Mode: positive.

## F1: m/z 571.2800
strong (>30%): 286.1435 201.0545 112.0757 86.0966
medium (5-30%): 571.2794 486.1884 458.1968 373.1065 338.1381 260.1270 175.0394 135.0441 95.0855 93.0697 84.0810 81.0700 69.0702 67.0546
Ion C34H39N2O6+, likely [M+H]+ of C34H38N2O6; structure open. Likely class: Benzodioxoles. Retention time: 378 s.
Chance of each structure for C34H38N2O6 [M+H]+: O=C(C1C=CC(c2ccc3c(c2)OCO3)C(C(=O)N2CCCCC2)C1C=Cc1ccc2c(c1)OCO2)N1CCCCC1, p=0.18 | Pipercyclobutanamide A(rel), O=C(C=CC1C(C=Cc2ccc3c(c2)OCO3)C(C(=O)N2CCCCC2)C1c1ccc2c(c1)OCO2)N1CCCCC1, p=0.09 | O=C(C1C=CC(c2ccc3c(c2)OCO3)C(C=Cc2ccc3c(c2)OCO3)C1C(=O)N1CCCCC1)N1CCCCC1, p=0.09 | O=C(C=CC1C(c2ccc3c(c2)OCO3)C=CC(C(=O)N2CCCCC2)C1c1ccc2c(c1)OCO2)N1CCCCC1, p=0.08 | O=C(C=CC1C(c2ccc3c(c2)OCO3)C(C=CC(=O)N2CCCCC2)C1c1ccc2c(c1)OCO2)N1CCCCC1, p=0.03 | other, p=0.53
Peak assignments: 67.0546: C5H7+ | 69.0702: C5H9+ | 81.0700: C6H9+ | 84.0810: C5H10N+ | 86.0966: C5H12N+ | 93.0697: C7H9+ | 95.0855: C7H11+ | 112.0757: C6H10NO+ | 135.0441: C8H7O2+ | 175.0394: C10H7O3+ | 201.0545: C12H9O3+ | 260.1270: C15H18NO3+ | 286.1435: C17H20NO3+ | 338.1381: C20H20NO4+ | 373.1065: C23H17O5+ | 458.1968: C28H28NO5+ | 571.2794: C34H39N2O6+ precursor

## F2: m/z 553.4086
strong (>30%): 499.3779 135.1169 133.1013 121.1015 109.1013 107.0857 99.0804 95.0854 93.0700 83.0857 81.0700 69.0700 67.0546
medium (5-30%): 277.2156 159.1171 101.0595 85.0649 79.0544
Ion formula probably C32H57O7+. Another ion of the same compound would help confirm this. Retention time: 371 s.
Peak assignments: 67.0546: C5H7+ | 69.0700: C5H9+ | 79.0544: C6H7+ | 81.0700: C6H9+ | 83.0857: C6H11+ | 85.0649: C5H9O+ | 93.0700: C7H9+ | 95.0854: C7H11+ | 99.0804: C6H11O+ | 101.0595: C5H9O2+ | 107.0857: C8H11+ | 109.1013: C8H13+ | 121.1015: C9H13+ | 133.1013: C10H13+ | 135.1169: C10H15+ | 159.1171: C12H15+ | 277.2156: C18H29O2+ | 499.3779: C32H51O4+

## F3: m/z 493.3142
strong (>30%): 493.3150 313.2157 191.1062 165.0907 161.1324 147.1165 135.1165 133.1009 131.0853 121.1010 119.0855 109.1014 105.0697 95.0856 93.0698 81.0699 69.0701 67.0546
Ion formula probably C26H46NaO7+. Another ion of the same compound would help confirm this. Retention time: 350 s.
Peak assignments: 67.0546: C5H7+ | 69.0701: C5H9+ | 81.0699: C6H9+ | 93.0698: C7H9+ | 95.0856: C7H11+ | 105.0697: C8H9+ | 109.1014: C8H13+ | 119.0855: C9H11+ | 121.1010: C9H13+ | 131.0853: C10H11+ | 133.1009: C10H13+ | 135.1165: C10H15+ | 147.1165: C11H15+ | 161.1324: C12H17+ | 165.0907: C10H13O2+ | 191.1062: C12H15O2+ | 493.3150: C26H46NaO7+ precursor

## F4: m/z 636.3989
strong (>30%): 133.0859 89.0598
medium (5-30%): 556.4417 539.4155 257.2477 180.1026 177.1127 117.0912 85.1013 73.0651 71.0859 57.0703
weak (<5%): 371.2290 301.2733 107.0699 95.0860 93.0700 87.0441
Ion C28H62NO12S+, likely [M+NH4]+ of C28H58O12S; structure open. Likely class: Organic sulfuric acids and derivatives. Retention time: 392 s.
Chance of each structure for C28H58O12S [M+NH4]+: CCCCCCCCCCCCOCCOCCOCCOCCOCCOCCOCCOCCOS(=O)(=O)O, p=0.50 | other, p=0.50
Peak assignments: 57.0703: C4H9+ | 71.0859: C5H11+ | 73.0651: C4H9O+ | 85.1013: C6H13+ | 89.0598: C4H9O2+ | 117.0912: C6H13O2+ | 133.0859: C6H13O3+ | 177.1127: C8H17O4+ | 180.1026: C10H14NO2+ | 257.2477: C16H33O2+ | 301.2733: C18H37O3+ | 539.4155: C28H59O9+

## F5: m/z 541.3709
strong (>30%): 469.3305 262.2526 249.1846 165.0913 159.1167 147.1171 145.1007 135.0805 121.1013 119.0851 109.1014 107.0857 99.0803 95.0854 93.0698 81.0700 67.0545 60.0561
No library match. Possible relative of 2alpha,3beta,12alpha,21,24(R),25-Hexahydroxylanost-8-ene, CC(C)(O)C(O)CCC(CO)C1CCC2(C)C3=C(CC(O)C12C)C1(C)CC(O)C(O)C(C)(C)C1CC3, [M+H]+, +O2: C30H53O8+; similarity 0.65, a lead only. Candidate ion formulas, none certain: C30H53O8+ (score 0.19, explains 91%). Fragments with one fitting formula: 159.1167 C12H15+, 147.1171 C11H15+, 145.1007 C11H13+, 135.0805 C9H11O+, 121.1013 C9H13+, 119.0851 C9H11+, 109.1014 C8H13+, 107.0857 C8H11+, 95.0854 C7H11+, 93.0698 C7H9+, 81.0700 C6H9+, 67.0545 C5H7+. Retention time: 349 s.

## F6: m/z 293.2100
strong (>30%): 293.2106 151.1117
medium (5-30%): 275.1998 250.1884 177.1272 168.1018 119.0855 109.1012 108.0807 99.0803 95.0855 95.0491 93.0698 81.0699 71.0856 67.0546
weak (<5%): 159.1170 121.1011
Composition C18H29O3+; not identified further. A better scan would help confirm this. Retention time: 359 s.
Peak assignments: 67.0546: C5H7+ | 71.0856: C5H11+ | 81.0699: C6H9+ | 93.0698: C7H9+ | 95.0491: C6H7O+ | 95.0855: C7H11+ | 99.0803: C6H11O+ | 109.1012: C8H13+ | 119.0855: C9H11+ | 121.1011: C9H13+ | 151.1117: C10H15O+ | 159.1170: C12H15+ | 177.1272: C12H17O+ | 275.1998: C18H27O2+ | 293.2106: C18H29O3+ precursor

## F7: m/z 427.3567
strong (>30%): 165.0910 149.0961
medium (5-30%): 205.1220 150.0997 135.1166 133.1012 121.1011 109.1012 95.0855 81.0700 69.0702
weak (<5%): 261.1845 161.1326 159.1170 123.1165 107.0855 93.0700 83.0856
Composition C29H47O2+; not identified further. Likely class: Prenol lipids. A better scan would help confirm this. Retention time: 354 s.
Chance of each structure for C29H46O2 [M+H]+: CC(C)=CCCC(C)=CCCC(C)CCCC1(C)CCc2c(C)c(O)c(C)c(C)c2O1, p=0.36 | CC(C)=CCCC(C)=CCCC(C)=CCCC(C)CCc1c(C)c(O)c(C)c(C)c1O, p=0.12 | other, p=0.52
Peak assignments: 69.0702: C5H9+ | 81.0700: C6H9+ | 93.0700: C7H9+ | 95.0855: C7H11+ | 107.0855: C8H11+ | 109.1012: C8H13+ | 121.1011: C9H13+ | 123.1165: C9H15+ | 133.1012: C10H13+ | 135.1166: C10H15+ | 149.0961: C10H13O+ | 161.1326: C12H17+ | 165.0910: C10H13O2+ | 205.1220: C13H17O2+

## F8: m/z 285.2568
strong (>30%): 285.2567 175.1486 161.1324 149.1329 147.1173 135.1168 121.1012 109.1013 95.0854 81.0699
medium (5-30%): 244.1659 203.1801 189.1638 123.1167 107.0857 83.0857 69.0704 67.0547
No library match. Formula: undetermined. Fragments with one fitting formula: 161.1324 C12H17+, 149.1329 C11H17+, 147.1173 C11H15+, 135.1168 C10H15+, 123.1167 C9H15+, 121.1012 C9H13+, 109.1013 C8H13+, 107.0857 C8H11+, 95.0854 C7H11+, 83.0857 C6H11+, 81.0699 C6H9+, 69.0704 C5H9+, 67.0547 C5H7+. Retention time: 351 s.

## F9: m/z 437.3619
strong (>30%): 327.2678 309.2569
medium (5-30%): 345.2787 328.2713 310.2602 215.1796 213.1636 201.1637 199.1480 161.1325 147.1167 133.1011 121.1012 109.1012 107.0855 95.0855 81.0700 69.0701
Ion C27H49O4+, likely [M+H]+ of C27H48O4; structure open. Some main peaks are unassigned, so the spectrum may be mixed. Retention time: 356 s.

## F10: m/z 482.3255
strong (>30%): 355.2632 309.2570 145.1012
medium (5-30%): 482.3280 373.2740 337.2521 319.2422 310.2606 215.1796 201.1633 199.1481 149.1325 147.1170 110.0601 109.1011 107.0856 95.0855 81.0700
Ion C30H44NO4+, likely [M+H]+ of C30H43NO4; structure open. Likely class: Steroids and steroid derivatives. Retention time: 367 s.
Chance of each structure for C30H43NO4 [M+H]+: CC(CCC(=O)Nc1ccccc1O)C1CCC2C3CCC4CC(O)CCC4(C)C3CC(=O)C12C (in silico), p=0.07 | CC(CCC(=O)Nc1ccc(O)cc1)C1CCC2C3CCC4CC(O)CCC4(C)C3CC(=O)C12C (in silico), p=0.06 | other, p=0.87
Peak assignments: 81.0700: C6H9+ | 95.0855: C7H11+ | 107.0856: C8H11+ | 109.1011: C8H13+ | 110.0601: C6H8NO+ | 145.1012: C11H13+ | 147.1170: C11H15+ | 149.1325: C11H17+ | 199.1481: C15H19+ | 201.1633: C15H21+ | 215.1796: C16H23+ | 309.2570: C23H33+ | 319.2422: C24H31+ | 337.2521: C24H33O+ | 355.2632: C24H35O2+ | 373.2740: C24H37O3+ | 482.3280: C30H44NO4+ precursor

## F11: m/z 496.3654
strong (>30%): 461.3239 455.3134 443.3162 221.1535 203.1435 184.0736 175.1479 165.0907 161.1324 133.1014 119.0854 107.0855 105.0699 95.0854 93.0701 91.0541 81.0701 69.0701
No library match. Candidate ion formulas, none certain: C25H54NO6S+ (score 0.13, explains 87%). Fragments with one fitting formula: 161.1324 C12H17+, 133.1014 C10H13+, 119.0854 C9H11+, 107.0855 C8H11+, 105.0699 C8H9+, 95.0854 C7H11+, 93.0701 C7H9+, 91.0541 C7H7+, 81.0701 C6H9+, 69.0701 C5H9+. Commonly read as 91.0541 (benzyl or tropylium), though other structures fit. Retention time: 368 s.

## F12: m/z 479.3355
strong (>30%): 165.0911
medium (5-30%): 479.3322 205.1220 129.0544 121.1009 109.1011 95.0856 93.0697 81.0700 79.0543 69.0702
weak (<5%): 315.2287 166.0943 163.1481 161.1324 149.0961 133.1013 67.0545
Ion C28H47O6+, likely [M+H]+ of C28H46O6; structure open. Retention time: 380 s.
Peak assignments: 67.0545: C5H7+ | 69.0702: C5H9+ | 79.0543: C6H7+ | 81.0700: C6H9+ | 93.0697: C7H9+ | 95.0856: C7H11+ | 109.1011: C8H13+ | 121.1009: C9H13+ | 129.0544: C6H9O3+ | 133.1013: C10H13+ | 149.0961: C10H13O+ | 161.1324: C12H17+ | 163.1481: C12H19+ | 165.0911: C10H13O2+ | 205.1220: C13H17O2+ | 479.3322: C28H47O6+ precursor

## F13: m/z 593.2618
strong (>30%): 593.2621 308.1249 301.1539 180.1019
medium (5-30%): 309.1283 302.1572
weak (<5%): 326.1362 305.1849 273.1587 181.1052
Ion formula probably C34H38N2NaO6+. Retention time: 385 s.
Peak assignments: 180.1019: C10H14NO2+ | 301.1539: C17H21N2O3+ | 308.1249: C17H19NNaO3+ | 593.2621: C34H38N2NaO6+ precursor

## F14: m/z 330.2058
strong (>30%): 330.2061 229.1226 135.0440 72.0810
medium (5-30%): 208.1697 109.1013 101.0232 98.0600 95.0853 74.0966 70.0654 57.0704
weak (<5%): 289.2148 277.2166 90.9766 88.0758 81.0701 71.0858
Tentatively Piperamide-C9:1, O=C(CCCCCCC=Cc1ccc2c(c1)OCO2)N1CCCC1 (C20H27NO3, [M+H]+). Likely class: Benzodioxoles. Retention time: 374 s.
Chance of each structure for C20H27NO3 [M+H]+: Piperamide-C9:1, O=C(CCCCCCC=Cc1ccc2c(c1)OCO2)N1CCCC1, p=0.64 | other, p=0.36
Peak assignments: 57.0704: C4H9+ | 70.0654: C4H8N+ | 72.0810: C4H10N+ | 74.0966: C4H12N+ | 81.0701: C6H9+ | 95.0853: C7H11+ | 98.0600: C5H8NO+ | 101.0232: C4H5O3+ | 109.1013: C8H13+ | 135.0440: C8H7O2+ | 208.1697: C13H22NO+ | 229.1226: C15H17O2+ | 330.2061: C20H28NO3+ precursor

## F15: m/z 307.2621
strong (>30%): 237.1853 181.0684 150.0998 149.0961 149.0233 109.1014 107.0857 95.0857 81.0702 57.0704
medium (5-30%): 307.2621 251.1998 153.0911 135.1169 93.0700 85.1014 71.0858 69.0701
Composition C20H35O2+; not identified further. Retention time: 398 s.
Peak assignments: 57.0704: C4H9+ | 69.0701: C5H9+ | 71.0858: C5H11+ | 81.0702: C6H9+ | 85.1014: C6H13+ | 93.0700: C7H9+ | 95.0857: C7H11+ | 107.0857: C8H11+ | 109.1014: C8H13+ | 135.1169: C10H15+ | 149.0961: C10H13O+ | 153.0911: C9H13O2+ | 237.1853: C15H25O2+ | 251.1998: C16H27O2+ | 307.2621: C20H35O2+ precursor

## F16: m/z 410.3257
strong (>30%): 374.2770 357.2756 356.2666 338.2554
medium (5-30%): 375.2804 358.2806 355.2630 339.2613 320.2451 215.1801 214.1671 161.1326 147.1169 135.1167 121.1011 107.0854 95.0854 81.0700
Composition C24H44NO4+; not identified further. Some main peaks are unassigned, so the spectrum may be mixed. Retention time: 345 s.

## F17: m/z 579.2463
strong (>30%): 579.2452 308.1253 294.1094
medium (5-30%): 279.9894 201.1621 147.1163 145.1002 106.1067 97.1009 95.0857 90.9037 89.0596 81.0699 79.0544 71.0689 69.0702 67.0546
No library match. Candidate ion formulas, none certain: C26H43O12S+ (score 0.16, explains 76%). Fragments with one fitting formula: 147.1163 C11H15+, 97.1009 C7H13+, 95.0857 C7H11+, 89.0596 C4H9O2+, 81.0699 C6H9+, 79.0544 C6H7+, 69.0702 C5H9+, 67.0546 C5H7+. Retention time: 365 s.

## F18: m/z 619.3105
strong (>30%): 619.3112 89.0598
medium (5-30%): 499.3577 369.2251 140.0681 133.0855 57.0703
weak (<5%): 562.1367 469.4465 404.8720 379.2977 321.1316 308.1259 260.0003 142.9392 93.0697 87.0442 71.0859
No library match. Formula: undetermined. Fragments with one fitting formula: 93.0697 C7H9+, 89.0598 C4H9O2+, 87.0442 C4H7O2+, 71.0859 C5H11+, 57.0703 C4H9+. Commonly read as 89.0598 (polyethylene glycol unit), though other structures fit. Retention time: 391 s.

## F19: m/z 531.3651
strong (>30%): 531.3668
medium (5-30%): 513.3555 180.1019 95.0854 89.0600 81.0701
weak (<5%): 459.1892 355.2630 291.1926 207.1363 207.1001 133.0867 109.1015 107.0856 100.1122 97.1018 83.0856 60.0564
Ion formula probably C30H52NaO6+. Retention time: 395 s.
Peak assignments: 81.0701: C6H9+ | 83.0856: C6H11+ | 95.0854: C7H11+ | 97.1018: C7H13+ | 107.0856: C8H11+ | 109.1015: C8H13+ | 207.1001: C10H16NaO3+ | 207.1363: C11H20NaO2+ | 291.1926: C16H28NaO3+ | 513.3555: C30H50NaO5+ | 531.3668: C30H52NaO6+ precursor

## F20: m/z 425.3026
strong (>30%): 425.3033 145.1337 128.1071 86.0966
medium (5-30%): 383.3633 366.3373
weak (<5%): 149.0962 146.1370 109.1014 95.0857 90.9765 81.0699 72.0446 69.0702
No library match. Candidate ion formulas, none certain: C23H41N2O5+ (score 0.10, explains 79%). Fragments with one fitting formula: 145.1337 C7H17N2O+, 128.1071 C7H14NO+, 86.0966 C5H12N+. Commonly read as 86.0966 (leucine or isoleucine immonium), though other structures fit. Retention time: 390 s.

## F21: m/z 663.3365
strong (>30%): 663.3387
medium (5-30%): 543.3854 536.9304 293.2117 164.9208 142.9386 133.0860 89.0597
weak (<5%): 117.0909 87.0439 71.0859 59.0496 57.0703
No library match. Formula: undetermined. Fragments with one fitting formula: 133.0860 C6H13O3+, 89.0597 C4H9O2+, 87.0439 C4H7O2+, 71.0859 C5H11+, 59.0496 C3H7O+, 57.0703 C4H9+. Commonly read as 133.0860 (polyethylene glycol unit), 89.0597 (polyethylene glycol unit), though other structures fit. Retention time: 392 s.

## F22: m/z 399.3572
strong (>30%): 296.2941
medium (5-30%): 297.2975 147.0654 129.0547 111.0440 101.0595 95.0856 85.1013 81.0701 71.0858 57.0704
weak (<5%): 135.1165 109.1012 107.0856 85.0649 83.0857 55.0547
[M+H]+ of C23H46N2O3; probably pendecamaine, CCCCCCCCCCCCCCCC(=O)NCCC[N+](C)(C)CC(=O)[O-] or a near isomer. Likely class: Carboxylic acids and derivatives. Retention time: 373 s.
Chance of each structure for C23H46N2O3 [M+H]+: pendecamaine, CCCCCCCCCCCCCCCC(=O)NCCC[N+](C)(C)CC(=O)[O-], p=0.81 | other, p=0.19
Peak assignments: 57.0704: C4H9+ | 71.0858: C5H11+ | 81.0701: C6H9+ | 85.1013: C6H13+ | 95.0856: C7H11+ | 101.0595: C5H9O2+ | 111.0440: C6H7O2+ | 129.0547: C6H9O3+ | 296.2941: C19H38NO+

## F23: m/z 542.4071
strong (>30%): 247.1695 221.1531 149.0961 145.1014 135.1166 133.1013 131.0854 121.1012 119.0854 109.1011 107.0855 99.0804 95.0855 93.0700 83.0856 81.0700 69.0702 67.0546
Ion formula probably C30H56NO7+. A better scan would help confirm this. Retention time: 359 s.
Chance of each structure for C30H52O7 [M+NH4]+: Cubensic acid, CCC(C)CC(C=C(C)C(O)C(C)C=CC(O)C(C)C=CC(O)C(C)C=C(C)C(O)C(C)C(=O)O)CO, p=0.08 | C=CC(C=C(O)C(O)C(C)C=CC(O)C(C)CCC(O)C(C)C=C(C)C(O)C(C)C(=O)O)CC(C)CC, p=0.08 | other, p=0.84
Peak assignments: 67.0546: C5H7+ | 69.0702: C5H9+ | 81.0700: C6H9+ | 83.0856: C6H11+ | 93.0700: C7H9+ | 95.0855: C7H11+ | 99.0804: C6H11O+ | 107.0855: C8H11+ | 109.1011: C8H13+ | 119.0854: C9H11+ | 121.1012: C9H13+ | 131.0854: C10H11+ | 133.1013: C10H13+ | 135.1166: C10H15+ | 145.1014: C11H13+ | 149.0961: C10H13O+ | 221.1531: C14H21O2+ | 247.1695: C16H23O2+

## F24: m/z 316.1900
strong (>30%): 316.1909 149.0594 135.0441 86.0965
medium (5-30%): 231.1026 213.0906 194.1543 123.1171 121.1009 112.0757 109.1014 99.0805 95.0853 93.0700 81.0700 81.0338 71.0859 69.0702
Likely piperettine, O=C(CCCCC=Cc1ccc2c(c1)OCO2)N1CCCCC1 (C19H25NO3, [M+H]+). Likely class: Benzodioxoles. Retention time: 357 s.
Chance of each structure for C19H25NO3 [M+H]+: piperettine, O=C(CCCCC=Cc1ccc2c(c1)OCO2)N1CCCCC1, p=0.74 | other, p=0.26
Peak assignments: 69.0702: C5H9+ | 71.0859: C5H11+ | 81.0338: C5H5O+ | 81.0700: C6H9+ | 86.0965: C5H12N+ (*N1CCCCC1) | 93.0700: C7H9+ | 95.0853: C7H11+ | 99.0805: C6H11O+ | 109.1014: C8H13+ | 112.0757: C6H10NO+ (*C(=O)N1CCCCC1) | 121.1009: C9H13+ | 123.1171: C9H15+ | 135.0441: C8H7O2+ | 149.0594: C9H9O2+ (*C=Cc1ccc2c(c1)OCO2) | 194.1543: C12H20NO+ (*C=CCCCCC(=O)N1CCCCC1) | 213.0906: C14H13O2+ | 231.1026: C14H15O3+ (*C(=O)CCCCC=Cc1ccc2c(c1)OCO2) | 316.1909: C19H26NO3+ precursor

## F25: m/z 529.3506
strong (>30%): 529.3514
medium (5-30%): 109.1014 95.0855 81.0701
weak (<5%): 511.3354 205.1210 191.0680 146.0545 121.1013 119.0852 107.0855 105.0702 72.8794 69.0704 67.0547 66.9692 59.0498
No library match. Formula: undetermined. Fragments with one fitting formula: 121.1013 C9H13+, 119.0852 C9H11+, 109.1014 C8H13+, 107.0855 C8H11+, 105.0702 C8H9+, 95.0855 C7H11+, 81.0701 C6H9+, 69.0704 C5H9+, 67.0547 C5H7+, 59.0498 C3H7O+. Retention time: 378 s.

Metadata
Organism: Homo sapiens
Acquired on: Q Exactive
Preparation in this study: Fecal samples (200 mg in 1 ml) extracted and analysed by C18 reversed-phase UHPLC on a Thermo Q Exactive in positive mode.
Method: C18 RP UHPLC positive, Q Exactive
Material: stool
Treatment: stored dry (no buffer)
Data set: Neurogerm Core buffer-stored samples.
Repository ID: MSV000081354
